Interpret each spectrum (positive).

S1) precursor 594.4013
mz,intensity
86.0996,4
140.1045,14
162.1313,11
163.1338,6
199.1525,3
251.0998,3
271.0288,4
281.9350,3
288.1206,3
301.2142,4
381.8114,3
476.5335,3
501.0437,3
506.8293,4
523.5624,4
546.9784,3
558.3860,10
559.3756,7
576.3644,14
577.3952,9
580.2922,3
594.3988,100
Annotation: Ion formula C33H56NO8+; adduct and structure open. A better scan would help confirm this. Retention 187 s.

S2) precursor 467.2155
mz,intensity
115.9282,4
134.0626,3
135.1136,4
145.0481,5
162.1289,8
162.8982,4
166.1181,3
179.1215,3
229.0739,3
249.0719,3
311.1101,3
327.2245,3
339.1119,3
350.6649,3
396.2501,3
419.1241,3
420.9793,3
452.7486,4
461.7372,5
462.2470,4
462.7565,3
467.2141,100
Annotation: Ion formula C24H32N2NaO6+; adduct and structure open. This ion alone may not settle the call. Retention 188 s.

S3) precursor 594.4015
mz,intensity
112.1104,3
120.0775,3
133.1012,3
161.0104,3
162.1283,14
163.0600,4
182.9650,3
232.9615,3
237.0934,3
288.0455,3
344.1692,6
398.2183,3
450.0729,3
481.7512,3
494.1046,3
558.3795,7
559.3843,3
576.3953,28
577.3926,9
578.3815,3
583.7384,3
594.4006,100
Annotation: Best ion formula, uncertain: C33H56NO8+. Retention 188 s.

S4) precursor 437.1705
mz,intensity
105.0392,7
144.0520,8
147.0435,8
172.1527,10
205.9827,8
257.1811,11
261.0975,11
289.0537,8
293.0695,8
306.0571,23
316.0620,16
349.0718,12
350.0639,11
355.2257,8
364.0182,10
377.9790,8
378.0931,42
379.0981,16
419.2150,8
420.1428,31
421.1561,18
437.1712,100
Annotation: Best ion formula, uncertain: C24H25N2O6+. A better scan would help confirm this. Retention 190 s.

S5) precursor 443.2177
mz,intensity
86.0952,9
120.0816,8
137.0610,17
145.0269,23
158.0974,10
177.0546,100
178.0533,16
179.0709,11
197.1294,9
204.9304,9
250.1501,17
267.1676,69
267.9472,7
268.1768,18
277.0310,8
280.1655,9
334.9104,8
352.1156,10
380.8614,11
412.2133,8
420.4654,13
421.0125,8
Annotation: Ion formula C24H31N2O6+; adduct and structure open. Retention 190 s.

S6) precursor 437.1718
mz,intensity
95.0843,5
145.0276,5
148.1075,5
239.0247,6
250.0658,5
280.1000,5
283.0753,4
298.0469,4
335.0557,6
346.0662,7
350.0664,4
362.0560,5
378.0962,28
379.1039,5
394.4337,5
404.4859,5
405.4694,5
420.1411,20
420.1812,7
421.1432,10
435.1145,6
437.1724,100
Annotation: Best ion formula, uncertain: C24H25N2O6+. A better scan would help confirm this. Retention 191 s.

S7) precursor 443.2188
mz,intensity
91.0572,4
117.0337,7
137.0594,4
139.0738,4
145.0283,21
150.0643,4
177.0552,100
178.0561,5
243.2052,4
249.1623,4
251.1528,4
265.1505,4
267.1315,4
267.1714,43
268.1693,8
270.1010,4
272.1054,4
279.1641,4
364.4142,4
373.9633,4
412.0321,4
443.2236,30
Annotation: Best ion formula, uncertain: C24H31N2O6+. (p = 0.80). Retention 198 s.
Peaks: m/z 268.1693 C18H22NO+ (C6H9NO5 lost); m/z 177.0552 C10H9O3+; m/z 145.0283 C9H5O2+; m/z 137.0594 C8H9O2+; m/z 117.0337 C8H5O+

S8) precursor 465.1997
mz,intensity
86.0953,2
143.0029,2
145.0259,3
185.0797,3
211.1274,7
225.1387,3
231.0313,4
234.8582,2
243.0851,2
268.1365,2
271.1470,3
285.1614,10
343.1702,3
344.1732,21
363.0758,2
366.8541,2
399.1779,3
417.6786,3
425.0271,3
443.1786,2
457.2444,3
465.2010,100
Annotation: Likely formula C24H30N2O6 ([M+Na]+, ion C24H30N2NaO6+). This ion alone may not settle the call. (p = 0.82). Retention 199 s.
Peaks: m/z 465.2010 C24H30N2NaO6+ (precursor); m/z 399.1779 C21H28NaO6+ (C3H2N2 lost); m/z 271.1470 C21H19+ (C3H11N2NaO6 lost); m/z 243.0851 C11H15O6+; m/z 225.1387 C15H17N2+; m/z 185.0797 C9H13O4+; m/z 145.0259 C7H6NaO2+

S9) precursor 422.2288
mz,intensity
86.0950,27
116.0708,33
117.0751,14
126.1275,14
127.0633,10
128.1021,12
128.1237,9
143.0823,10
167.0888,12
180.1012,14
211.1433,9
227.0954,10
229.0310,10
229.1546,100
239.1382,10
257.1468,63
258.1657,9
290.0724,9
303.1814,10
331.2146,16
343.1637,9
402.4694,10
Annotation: Likely formula C21H31N3O6 ([M+H]+, ion C21H32N3O6+). (p = 0.77). Retention 200 s.
Peaks: m/z 343.1637 C19H23N2O4+ (C2H9NO2 lost); m/z 331.2146 C20H29NO3+•; m/z 239.1382 C12H19N2O3+ (C9H13NO3 lost); m/z 229.1546 C11H21N2O3+ (C10H11NO3 lost); m/z 211.1433 C11H19N2O2+; m/z 180.1012 C10H14NO2+; m/z 126.1275 C8H16N+; m/z 116.0708 C5H10NO2+
Structure candidates for C21H31N3O6 [M+H]+, most likely first: CCC(C)C(NC(=O)C(CCC(=O)O)NC)C(=O)NC(Cc1ccccc1)C(=O)O (in silico): 0.06; CCOC(=O)CC(C(=O)O)N(C(=O)C(N)Cc1ccccc1)C(=O)C(N)CC(C)C: 0.05; something else: 0.89

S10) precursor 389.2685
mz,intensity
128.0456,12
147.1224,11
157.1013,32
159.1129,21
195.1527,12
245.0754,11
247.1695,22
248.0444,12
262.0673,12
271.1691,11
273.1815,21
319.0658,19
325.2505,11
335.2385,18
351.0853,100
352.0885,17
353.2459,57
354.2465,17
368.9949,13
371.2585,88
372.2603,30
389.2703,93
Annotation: Likely formula C24H36O4 ([M+H]+, ion C24H37O4+). Retention 201 s.

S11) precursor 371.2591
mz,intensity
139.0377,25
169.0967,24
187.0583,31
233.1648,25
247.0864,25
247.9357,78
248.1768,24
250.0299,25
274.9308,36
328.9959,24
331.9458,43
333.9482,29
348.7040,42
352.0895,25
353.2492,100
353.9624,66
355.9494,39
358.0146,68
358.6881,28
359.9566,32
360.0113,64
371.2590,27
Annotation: Best ion formula, uncertain: C24H35O3+. A better scan would help confirm this. Much of the strong signal is not assigned to this ion. Retention 201 s.

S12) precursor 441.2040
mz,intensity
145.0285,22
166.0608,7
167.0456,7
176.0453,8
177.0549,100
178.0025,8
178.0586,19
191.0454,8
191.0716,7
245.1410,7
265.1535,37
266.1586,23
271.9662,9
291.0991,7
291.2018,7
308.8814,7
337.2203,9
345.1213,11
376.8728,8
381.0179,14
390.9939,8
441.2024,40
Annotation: [M+H]+ of C24H28N2O6; a weak lead is Diferuloyl putrescine, COc1cc(C=CC(=O)NCCCCNC(=O)C=Cc2ccc(O)c(OC)c2)ccc1O or something close to it. A better scan would help confirm this. (p = 0.70). Retention 203 s.
Peaks: m/z 441.2024 C24H29N2O6+ (precursor); m/z 345.1213 C18H19NO6+•; m/z 265.1535 C14H21N2O3+ (C10H8O3 lost); m/z 191.0454 C9H7N2O3+; m/z 177.0549 C10H9O3+; m/z 167.0456 C7H7N2O3+; m/z 145.0285 C9H5O2+
Structure candidates for C24H28N2O6 [M+H]+, most likely first: Diferuloyl putrescine, COc1cc(C=CC(=O)NCCCCNC(=O)C=Cc2ccc(O)c(OC)c2)ccc1O: 0.42; COc1ccc(C=CC(=O)NCCCCNC(=O)C=Cc2ccc(OC)c(O)c2)cc1O: 0.15; COc1cc(C=CC(=O)NCCCCNC(=O)C=Cc2cccc(O)c2OC)ccc1O: 0.03; something else: 0.40

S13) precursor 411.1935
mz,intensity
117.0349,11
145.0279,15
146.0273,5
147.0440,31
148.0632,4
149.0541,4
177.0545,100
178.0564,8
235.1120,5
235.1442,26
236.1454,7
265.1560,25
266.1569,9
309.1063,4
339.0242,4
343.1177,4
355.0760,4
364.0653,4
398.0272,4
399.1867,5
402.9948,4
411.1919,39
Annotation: Best ion formula, uncertain: C23H32KO4+. (p = 0.55). Retention 205 s.
Peaks: m/z 411.1919 C23H32KO4+ (precursor); m/z 265.1560 C14H26KO2+ (C9H6O2 lost); m/z 177.0545 C10H9O3+; m/z 147.0440 C9H7O2+; m/z 145.0279 C9H5O2+

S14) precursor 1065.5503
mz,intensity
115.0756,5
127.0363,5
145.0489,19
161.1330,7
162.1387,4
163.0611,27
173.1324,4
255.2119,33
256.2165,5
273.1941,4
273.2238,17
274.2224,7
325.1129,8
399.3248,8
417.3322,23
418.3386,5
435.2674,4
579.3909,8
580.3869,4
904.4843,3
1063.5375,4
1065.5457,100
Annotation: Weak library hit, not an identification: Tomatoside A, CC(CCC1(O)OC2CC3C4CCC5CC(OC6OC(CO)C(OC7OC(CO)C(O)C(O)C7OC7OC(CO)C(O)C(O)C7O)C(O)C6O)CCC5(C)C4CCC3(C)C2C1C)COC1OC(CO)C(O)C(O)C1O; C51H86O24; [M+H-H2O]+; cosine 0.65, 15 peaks. Formula: undetermined. Low-mass fragments fit 173.1324 C13H17+, 115.0756 C6H11O2+. Retention 207 s.

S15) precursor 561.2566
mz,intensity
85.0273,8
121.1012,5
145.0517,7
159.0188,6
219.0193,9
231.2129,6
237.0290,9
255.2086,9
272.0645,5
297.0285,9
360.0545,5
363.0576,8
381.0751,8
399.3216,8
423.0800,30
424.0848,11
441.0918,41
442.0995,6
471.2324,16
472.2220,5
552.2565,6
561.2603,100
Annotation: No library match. Formula: undetermined. Low-mass fragments fit 121.1012 C9H13+. Retention 208 s.

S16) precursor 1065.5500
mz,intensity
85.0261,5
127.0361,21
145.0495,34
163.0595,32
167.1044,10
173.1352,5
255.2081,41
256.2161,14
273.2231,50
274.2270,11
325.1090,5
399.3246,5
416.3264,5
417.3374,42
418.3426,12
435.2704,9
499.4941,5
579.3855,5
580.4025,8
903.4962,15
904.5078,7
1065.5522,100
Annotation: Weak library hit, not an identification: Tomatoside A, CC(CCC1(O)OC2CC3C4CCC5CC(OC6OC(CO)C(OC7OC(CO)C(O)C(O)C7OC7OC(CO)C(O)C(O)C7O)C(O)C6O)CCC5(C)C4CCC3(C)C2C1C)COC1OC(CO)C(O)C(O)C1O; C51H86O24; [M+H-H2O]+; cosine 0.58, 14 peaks. Formula: undetermined. Neutral losses: C6H10O5 to 903.4962. Low-mass fragments fit 145.0495 C6H9O4+. Retention 209 s.

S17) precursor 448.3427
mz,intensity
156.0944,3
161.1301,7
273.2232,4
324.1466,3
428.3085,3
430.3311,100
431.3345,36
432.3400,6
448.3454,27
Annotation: Ion formula C27H46NO4+; adduct and structure open. A better scan would help confirm this. (p = 0.98). Retention 212 s.
Peaks: m/z 448.3454 C27H46NO4+ (precursor); m/z 430.3311 C27H44NO3+ (H2O lost)

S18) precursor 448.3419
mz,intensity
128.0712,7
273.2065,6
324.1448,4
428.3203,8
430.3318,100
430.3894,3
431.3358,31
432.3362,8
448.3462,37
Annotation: Ion formula C27H46NO4+; adduct and structure open. A better scan would help confirm this. (p = 0.94). Retention 213 s.
Peaks: m/z 448.3462 C27H46NO4+ (precursor); m/z 430.3318 C27H44NO3+ (H2O lost); m/z 273.2065 C15H29O4+ (C12H17N lost); m/z 128.0712 C6H10NO2+

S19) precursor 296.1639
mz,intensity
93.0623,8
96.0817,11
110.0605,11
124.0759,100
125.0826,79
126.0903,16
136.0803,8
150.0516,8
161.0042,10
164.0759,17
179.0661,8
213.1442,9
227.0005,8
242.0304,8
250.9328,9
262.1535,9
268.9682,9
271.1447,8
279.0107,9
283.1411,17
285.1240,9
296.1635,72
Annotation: Likely formula C19H21NO2 ([M+H]+, ion C19H22NO2+). A better scan would help confirm this. (p = 0.70). Retention 215 s.
Peaks: m/z 296.1635 C19H22NO2+ (precursor); m/z 126.0903 C7H12NO+ (C12H10O lost); m/z 124.0759 C7H10NO+ (C12H12O lost); m/z 110.0605 C6H8NO+ (C13H14O lost)

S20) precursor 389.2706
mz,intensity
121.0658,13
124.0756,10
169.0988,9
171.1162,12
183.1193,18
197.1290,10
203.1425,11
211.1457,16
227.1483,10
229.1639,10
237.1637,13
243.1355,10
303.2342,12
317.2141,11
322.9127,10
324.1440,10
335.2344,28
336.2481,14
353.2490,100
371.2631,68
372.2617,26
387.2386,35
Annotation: Ion formula C24H37O4+; adduct and structure open. A better scan would help confirm this. Retention 216 s.

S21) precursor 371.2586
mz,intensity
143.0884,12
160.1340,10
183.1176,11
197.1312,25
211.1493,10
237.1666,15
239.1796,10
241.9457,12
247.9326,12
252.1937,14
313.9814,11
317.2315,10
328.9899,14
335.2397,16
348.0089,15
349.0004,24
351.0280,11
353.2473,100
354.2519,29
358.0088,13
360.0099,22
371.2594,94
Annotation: Ion formula C24H35O3+; adduct and structure open. Retention 217 s.

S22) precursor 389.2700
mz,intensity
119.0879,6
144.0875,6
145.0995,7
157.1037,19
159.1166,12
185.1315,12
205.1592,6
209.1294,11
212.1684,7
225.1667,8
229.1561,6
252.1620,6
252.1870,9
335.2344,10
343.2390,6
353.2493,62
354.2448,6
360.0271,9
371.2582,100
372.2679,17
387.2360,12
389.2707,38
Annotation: Best ion formula, uncertain: C24H37O4+. Retention 217 s.

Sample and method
Organism: Homo sapiens
Mass spectrometer: impact
Preparation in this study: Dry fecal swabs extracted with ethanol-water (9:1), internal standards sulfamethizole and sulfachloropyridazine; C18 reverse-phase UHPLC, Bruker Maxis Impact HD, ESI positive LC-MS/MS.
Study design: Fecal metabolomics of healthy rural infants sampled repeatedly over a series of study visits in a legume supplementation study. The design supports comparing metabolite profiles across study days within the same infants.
Clinical group: healthy
Method: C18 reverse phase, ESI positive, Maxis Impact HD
Extract: ethanol-water (9:1)
Time: day 24
Material: feces
Dataset: Malawi Legume Study
